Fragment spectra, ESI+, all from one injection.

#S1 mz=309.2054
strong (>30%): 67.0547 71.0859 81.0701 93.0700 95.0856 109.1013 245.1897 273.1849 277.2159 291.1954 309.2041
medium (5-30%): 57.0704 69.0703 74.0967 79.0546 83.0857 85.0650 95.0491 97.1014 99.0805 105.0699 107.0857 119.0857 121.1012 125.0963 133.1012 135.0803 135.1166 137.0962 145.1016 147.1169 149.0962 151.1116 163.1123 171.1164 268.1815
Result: Mass differences fit H2O to 291.1954, 2 H2O to 273.1849, CH2O2 + H2O to 245.1897. Fragments with one fitting formula: 163.1123 C11H15O+, 151.1116 C10H15O+, 149.0962 C10H13O+, 147.1169 C11H15+, 145.1016 C11H13+, 137.0962 C9H13O+, 135.1166 C10H15+, 135.0803 C9H11O+, 133.1012 C10H13+, 125.0963 C8H13O+, 121.1012 C9H13+, 119.0857 C9H11+, 109.1013 C8H13+, 107.0857 C8H11+, 105.0699 C8H9+, 99.0805 C6H11O+, 97.1014 C7H13+, 95.0856 C7H11+, 95.0491 C6H7O+, 93.0700 C7H9+, 85.0650 C5H9O+, 83.0857 C6H11+, 81.0701 C6H9+, 79.0546 C6H7+, 74.0967 C4H12N+, 71.0859 C5H11+, 69.0703 C5H9+, 67.0547 C5H7+, 57.0704 C4H9+. RT = 577 s

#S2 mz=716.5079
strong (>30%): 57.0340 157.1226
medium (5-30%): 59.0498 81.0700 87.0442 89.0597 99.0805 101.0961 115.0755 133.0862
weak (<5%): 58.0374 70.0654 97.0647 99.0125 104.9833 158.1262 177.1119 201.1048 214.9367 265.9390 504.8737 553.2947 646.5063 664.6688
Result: Ranked ion formulas (unconfirmed): C35H75NO11P+ 0.41; C40H71NNaO8+ 0.09. Fragments with one fitting formula: 157.1226 C9H17O2+, 133.0862 C6H13O3+, 115.0755 C6H11O2+, 101.0961 C6H13O+, 99.0805 C6H11O+, 89.0597 C4H9O2+, 87.0442 C4H7O2+, 81.0700 C6H9+, 59.0498 C3H7O+, 57.0340 C3H5O+. Often a marker: 89.0597 (polyethylene glycol unit); isomers are possible. RT = 580 s

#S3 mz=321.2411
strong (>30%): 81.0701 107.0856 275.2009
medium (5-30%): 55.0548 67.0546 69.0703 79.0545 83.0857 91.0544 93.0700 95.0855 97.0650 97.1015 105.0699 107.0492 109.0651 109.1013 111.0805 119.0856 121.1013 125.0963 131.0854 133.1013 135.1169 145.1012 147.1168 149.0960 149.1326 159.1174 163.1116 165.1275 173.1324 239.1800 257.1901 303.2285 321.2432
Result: Tentatively the lipid FA 18:4;O ethyl ester (C20H32O3, [M+H]+). (p = 0.68). RT = 584 s.
Annotated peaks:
55.0548 = C4H7+
67.0546 = C5H7+
69.0703 = C5H9+
79.0545 = C6H7+
81.0701 = C6H9+
83.0857 = C6H11+
91.0544 = C7H7+
93.0700 = C7H9+
95.0855 = C7H11+
97.0650 = C6H9O+
97.1015 = C7H13+
105.0699 = C8H9+
107.0492 = C7H7O+
107.0856 = C8H11+
109.0651 = C7H9O+
109.1013 = C8H13+
111.0805 = C7H11O+
119.0856 = C9H11+
121.1013 = C9H13+
125.0963 = C8H13O+
131.0854 = C10H11+
133.1013 = C10H13+
135.1169 = C10H15+
145.1012 = C11H13+
147.1168 = C11H15+
149.0960 = C10H13O+
149.1326 = C11H17+
159.1174 = C12H15+
163.1116 = C11H15O+
165.1275 = C11H17O+
173.1324 = C13H17+
239.1800 = C18H23+ (loss of C2H10O3)
257.1901 = C18H25O+ (loss of C2H8O2)
275.2009 = C18H27O2+ (loss of C2H6O)
321.2432 = C20H33O3+ (precursor)

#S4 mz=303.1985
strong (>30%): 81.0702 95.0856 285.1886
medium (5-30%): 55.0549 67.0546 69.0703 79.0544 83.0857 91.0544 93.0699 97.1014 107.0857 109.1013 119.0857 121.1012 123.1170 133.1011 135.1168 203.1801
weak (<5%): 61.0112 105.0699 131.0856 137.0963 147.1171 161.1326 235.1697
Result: Tentative composition C16H31O3S+. (p = 0.56). RT = 573 s.
Annotated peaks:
55.0549 = C4H7+
67.0546 = C5H7+
69.0703 = C5H9+
79.0544 = C6H7+
81.0702 = C6H9+
83.0857 = C6H11+
91.0544 = C7H7+
93.0699 = C7H9+
95.0856 = C7H11+
97.1014 = C7H13+
107.0857 = C8H11+
109.1013 = C8H13+
119.0857 = C9H11+
121.1012 = C9H13+
123.1170 = C9H15+
133.1011 = C10H13+
135.1168 = C10H15+
203.1801 = C15H23+
285.1886 = C16H29O2S+ (loss of H2O)

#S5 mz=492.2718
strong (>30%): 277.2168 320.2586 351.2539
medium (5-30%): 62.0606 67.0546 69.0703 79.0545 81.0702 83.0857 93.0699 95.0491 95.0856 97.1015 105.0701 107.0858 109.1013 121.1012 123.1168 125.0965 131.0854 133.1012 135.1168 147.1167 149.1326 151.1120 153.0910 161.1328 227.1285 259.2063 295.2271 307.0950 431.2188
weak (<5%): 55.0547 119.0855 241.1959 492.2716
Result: Tentatively the lipid LPE 18:3;O (C23H42NO8P, [M+H]+). (p = 0.77). RT = 576 s.
Annotated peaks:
55.0547 = C4H7+
62.0606 = C2H8NO+
67.0546 = C5H7+
69.0703 = C5H9+
79.0545 = C6H7+
81.0702 = C6H9+
83.0857 = C6H11+
93.0699 = C7H9+
95.0491 = C6H7O+
95.0856 = C7H11+
97.1015 = C7H13+
105.0701 = C8H9+
107.0858 = C8H11+
109.1013 = C8H13+
119.0855 = C9H11+
121.1012 = C9H13+
123.1168 = C9H15+
125.0965 = C8H13O+
131.0854 = C10H11+
133.1012 = C10H13+
135.1168 = C10H15+
147.1167 = C11H15+
149.1326 = C11H17+
151.1120 = C10H15O+
153.0910 = C9H13O2+
161.1328 = C12H17+
227.1285 = C12H19O4+
241.1959 = C18H25+
259.2063 = C18H27O+
277.2168 = C18H29O2+
295.2271 = C18H31O3+
307.0950 = C12H20O7P+
320.2586 = C20H34NO2+
351.2539 = C21H35O4+
431.2188 = C21H36O7P+ (loss of C2H7NO)
492.2716 = C23H43NO8P+ (precursor)

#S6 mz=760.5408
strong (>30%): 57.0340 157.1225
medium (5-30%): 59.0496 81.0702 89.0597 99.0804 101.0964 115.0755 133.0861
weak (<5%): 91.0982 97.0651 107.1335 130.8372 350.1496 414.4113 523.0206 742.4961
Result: Tentative composition C37H78NO14+. (p = 0.70). RT = 581 s.
Annotated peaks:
57.0340 = C3H5O+
59.0496 = C3H7O+
81.0702 = C6H9+
89.0597 = C4H9O2+
99.0804 = C6H11O+
101.0964 = C6H13O+
115.0755 = C6H11O2+
133.0861 = C6H13O3+
157.1225 = C9H17O2+

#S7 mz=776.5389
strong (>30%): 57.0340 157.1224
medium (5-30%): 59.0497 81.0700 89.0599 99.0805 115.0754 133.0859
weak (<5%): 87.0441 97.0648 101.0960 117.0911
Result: Fragments with one fitting formula: 157.1224 C9H17O2+, 133.0859 C6H13O3+, 115.0754 C6H11O2+, 99.0805 C6H11O+, 89.0599 C4H9O2+, 81.0700 C6H9+, 59.0497 C3H7O+, 57.0340 C3H5O+. RT = 582 s

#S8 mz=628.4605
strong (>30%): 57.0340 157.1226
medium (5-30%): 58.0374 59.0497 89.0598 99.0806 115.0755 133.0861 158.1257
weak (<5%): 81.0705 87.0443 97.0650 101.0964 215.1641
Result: Ion C31H66NO11+, likely [M+NH4]+ of C31H62O11; structure open. (p = 0.84). RT = 575 s.
Annotated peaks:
57.0340 = C3H5O+
59.0497 = C3H7O+
87.0443 = C4H7O2+
89.0598 = C4H9O2+
99.0806 = C6H11O+
115.0755 = C6H11O2+
133.0861 = C6H13O3+
157.1226 = C9H17O2+

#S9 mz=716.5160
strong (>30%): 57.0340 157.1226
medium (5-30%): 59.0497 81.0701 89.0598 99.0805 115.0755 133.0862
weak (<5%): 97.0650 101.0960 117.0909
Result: Tentative composition C35H74NO13+. (p = 0.66). RT = 578 s.
Annotated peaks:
57.0340 = C3H5O+
59.0497 = C3H7O+
81.0701 = C6H9+
89.0598 = C4H9O2+
97.0650 = C6H9O+
99.0805 = C6H11O+
101.0960 = C6H13O+
115.0755 = C6H11O2+
117.0909 = C6H13O2+
133.0862 = C6H13O3+
157.1226 = C9H17O2+

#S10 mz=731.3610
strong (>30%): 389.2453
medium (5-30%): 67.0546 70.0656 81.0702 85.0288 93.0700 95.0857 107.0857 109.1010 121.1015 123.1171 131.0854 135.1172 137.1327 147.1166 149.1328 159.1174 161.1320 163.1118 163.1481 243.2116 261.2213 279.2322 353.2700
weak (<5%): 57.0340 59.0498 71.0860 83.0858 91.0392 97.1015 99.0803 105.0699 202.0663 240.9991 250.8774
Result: Ranked ion formulas (unconfirmed): C32H60O16P+ 0.24; C34H55N2O15+ 0.19; C37H56NaO13+ 0.10. Fragments with one fitting formula: 163.1481 C12H19+, 163.1118 C11H15O+, 161.1320 C12H17+, 159.1174 C12H15+, 149.1328 C11H17+, 147.1166 C11H15+, 137.1327 C10H17+, 135.1172 C10H15+, 131.0854 C10H11+, 123.1171 C9H15+, 121.1015 C9H13+, 109.1010 C8H13+, 107.0857 C8H11+, 95.0857 C7H11+, 93.0700 C7H9+, 85.0288 C4H5O2+, 81.0702 C6H9+, 70.0656 C4H8N+, 67.0546 C5H7+. RT = 575 s

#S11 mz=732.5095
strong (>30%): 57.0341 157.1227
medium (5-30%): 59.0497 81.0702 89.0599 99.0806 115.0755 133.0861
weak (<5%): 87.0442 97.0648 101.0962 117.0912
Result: Ion C35H74NO14+, likely [M+NH4]+ of C35H70O14; structure open. Likely class: Organooxygen compounds. (p = 0.88). RT = 579 s.
Annotated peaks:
57.0341 = C3H5O+
59.0497 = C3H7O+
81.0702 = C6H9+
89.0599 = C4H9O2+
99.0806 = C6H11O+
115.0755 = C6H11O2+
133.0861 = C6H13O3+
157.1227 = C9H17O2+

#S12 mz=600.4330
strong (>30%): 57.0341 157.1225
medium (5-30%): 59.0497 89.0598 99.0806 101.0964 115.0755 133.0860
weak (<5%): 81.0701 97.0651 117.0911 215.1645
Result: Ion C29H62NO11+, likely [M+NH4]+ of C29H58O11; structure open. (p = 0.87). RT = 572 s.
Annotated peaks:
57.0341 = C3H5O+
59.0497 = C3H7O+
81.0701 = C6H9+
89.0598 = C4H9O2+
99.0806 = C6H11O+
101.0964 = C6H13O+
115.0755 = C6H11O2+
117.0911 = C6H13O2+
133.0860 = C6H13O3+
157.1225 = C9H17O2+
215.1645 = C12H23O3+

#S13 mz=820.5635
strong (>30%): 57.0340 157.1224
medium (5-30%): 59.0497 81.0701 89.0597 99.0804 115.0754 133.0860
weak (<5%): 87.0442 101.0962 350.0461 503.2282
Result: Fragments with one fitting formula: 157.1224 C9H17O2+, 133.0860 C6H13O3+, 115.0754 C6H11O2+, 99.0804 C6H11O+, 89.0597 C4H9O2+, 81.0701 C6H9+, 59.0497 C3H7O+, 57.0340 C3H5O+. Often a marker: 89.0597 (polyethylene glycol unit); isomers are possible. RT = 584 s

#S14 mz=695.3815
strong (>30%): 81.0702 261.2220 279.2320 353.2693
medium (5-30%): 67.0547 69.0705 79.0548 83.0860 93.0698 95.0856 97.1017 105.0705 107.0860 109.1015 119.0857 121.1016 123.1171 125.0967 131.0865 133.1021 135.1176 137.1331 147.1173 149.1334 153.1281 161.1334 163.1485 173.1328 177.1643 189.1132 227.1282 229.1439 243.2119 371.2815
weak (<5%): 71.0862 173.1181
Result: Ranked ion formulas (unconfirmed): C40H55O10+ 0.17. Fragments with one fitting formula: 173.1328 C13H17+, 163.1485 C12H19+, 153.1281 C10H17O+, 147.1173 C11H15+, 137.1331 C10H17+, 135.1176 C10H15+, 125.0967 C8H13O+, 123.1171 C9H15+, 121.1016 C9H13+, 119.0857 C9H11+, 109.1015 C8H13+, 107.0860 C8H11+, 105.0705 C8H9+, 97.1017 C7H13+, 95.0856 C7H11+, 93.0698 C7H9+, 83.0860 C6H11+, 81.0702 C6H9+, 79.0548 C6H7+, 69.0705 C5H9+, 67.0547 C5H7+. RT = 585 s

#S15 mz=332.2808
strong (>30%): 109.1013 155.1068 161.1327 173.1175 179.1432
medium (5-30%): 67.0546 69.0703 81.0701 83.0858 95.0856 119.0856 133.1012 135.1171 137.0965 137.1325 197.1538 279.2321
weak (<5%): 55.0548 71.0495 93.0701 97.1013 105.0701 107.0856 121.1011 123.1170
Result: Ion C18H38NO4+, likely [M+NH4]+ of C18H34O4; structure open. Likely class: Fatty Acyls. (p = 0.86). RT = 577 s.
Annotated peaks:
67.0546 = C5H7+
69.0703 = C5H9+
81.0701 = C6H9+
83.0858 = C6H11+
95.0856 = C7H11+
105.0701 = C8H9+
109.1013 = C8H13+
119.0856 = C9H11+
121.1011 = C9H13+
133.1012 = C10H13+
135.1171 = C10H15+
137.0965 = C9H13O+
137.1325 = C10H17+
155.1068 = C9H15O2+
161.1327 = C12H17+
173.1175 = C9H17O3+
179.1432 = C12H19O+
279.2321 = C18H31O2+ (loss of 2 H2O + NH3)

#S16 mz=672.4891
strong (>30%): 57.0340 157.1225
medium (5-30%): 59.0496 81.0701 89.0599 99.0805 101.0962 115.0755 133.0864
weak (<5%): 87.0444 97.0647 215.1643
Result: Ion C33H70NO12+, likely [M+NH4]+ of C33H66O12; structure open. (p = 0.83). RT = 574 s.
Structure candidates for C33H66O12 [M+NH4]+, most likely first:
CC(O)COC(C)COC(C)COC(C)COC(C)COC(C)COC(C)COC(C)COC(C)COC(C)COCC1CO1 (in silico), p=0.05
C=CCOCC(C)OCC(C)OCC(C)OCC(C)OCC(C)OCC(C)OCC(C)OCC(C)OCCOCCOCCO (in silico), p=0.05
not listed, p=0.90
Annotated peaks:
57.0340 = C3H5O+
59.0496 = C3H7O+
81.0701 = C6H9+
87.0444 = C4H7O2+
89.0599 = C4H9O2+
97.0647 = C6H9O+
99.0805 = C6H11O+
101.0962 = C6H13O+
115.0755 = C6H11O2+
133.0864 = C6H13O3+
157.1225 = C9H17O2+
215.1643 = C12H23O3+

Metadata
Mass spectrometer: Q Exactive
Method: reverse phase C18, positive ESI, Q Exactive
Extract: methanol-water 1:1
Material: Burger
Title: Burger ingredients common human diet
Keywords: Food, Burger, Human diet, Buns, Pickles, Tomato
